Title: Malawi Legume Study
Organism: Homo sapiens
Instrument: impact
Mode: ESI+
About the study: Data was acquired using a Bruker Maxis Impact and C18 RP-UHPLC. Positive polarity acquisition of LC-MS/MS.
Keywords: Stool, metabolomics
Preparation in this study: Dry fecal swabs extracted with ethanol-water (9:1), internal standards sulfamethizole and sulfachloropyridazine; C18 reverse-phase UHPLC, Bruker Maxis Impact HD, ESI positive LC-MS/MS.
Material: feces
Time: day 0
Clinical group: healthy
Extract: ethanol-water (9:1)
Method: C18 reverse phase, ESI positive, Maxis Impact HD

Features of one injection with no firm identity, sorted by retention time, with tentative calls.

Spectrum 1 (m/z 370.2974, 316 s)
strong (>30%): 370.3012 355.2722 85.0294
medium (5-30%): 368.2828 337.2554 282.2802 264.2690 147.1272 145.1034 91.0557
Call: Best ion formula, uncertain: C21H40NO4+.

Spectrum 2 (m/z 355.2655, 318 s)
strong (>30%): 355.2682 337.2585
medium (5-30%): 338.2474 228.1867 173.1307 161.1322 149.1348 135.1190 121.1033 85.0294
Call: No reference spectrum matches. Formula: undetermined. Fragments with one fitting formula: 149.1348 C11H17+, 135.1190 C10H15+, 121.1033 C9H13+, 85.0294 C4H5O2+.

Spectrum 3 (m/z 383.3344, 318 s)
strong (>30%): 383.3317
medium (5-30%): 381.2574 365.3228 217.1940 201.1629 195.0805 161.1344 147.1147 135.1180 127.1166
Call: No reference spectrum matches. Formula: undetermined. Mass differences fit H2O to 365.3228. Fragments with one fitting formula: 135.1180 C10H15+.

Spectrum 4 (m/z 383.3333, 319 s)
strong (>30%): 383.3326 [precursor]
medium (5-30%): 215.1806 [C16H23+ (C11H20O lost)] 201.1629 [C15H21+ (C12H22O lost)] 147.1195 145.1030 [C11H13+] 135.1196 133.1005 [C10H13+] 127.1126 [C8H15O+] 123.1192 [C9H15+] 109.1026 [C8H13+]
Call: Composition C27H43O+; not identified further.

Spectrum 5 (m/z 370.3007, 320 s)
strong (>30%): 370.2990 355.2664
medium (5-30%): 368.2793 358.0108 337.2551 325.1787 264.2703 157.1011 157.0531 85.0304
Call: Composition C21H40NO4+; not identified further. A better scan would help confirm this.

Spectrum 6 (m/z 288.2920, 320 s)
strong (>30%): 288.2928 [precursor] 270.2788 [C17H36NO+ (H2O lost)]
medium (5-30%): 271.2821 269.2640 268.2689 240.2683 [C16H34N+ (CH4O2 lost)] 237.9050 220.9279 149.0731 134.0208
Call: Best ion formula, uncertain: C17H38NO2+.

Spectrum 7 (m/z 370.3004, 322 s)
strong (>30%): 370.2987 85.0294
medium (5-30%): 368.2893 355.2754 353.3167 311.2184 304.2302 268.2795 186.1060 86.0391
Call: Best ion formula, uncertain: C21H40NO4+. A better scan would help confirm this.

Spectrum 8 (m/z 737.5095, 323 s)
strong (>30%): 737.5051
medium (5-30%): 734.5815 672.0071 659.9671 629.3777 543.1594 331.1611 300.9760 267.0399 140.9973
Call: Best ion formula, uncertain: C36H74NaO13+. This ion alone may not settle the call.
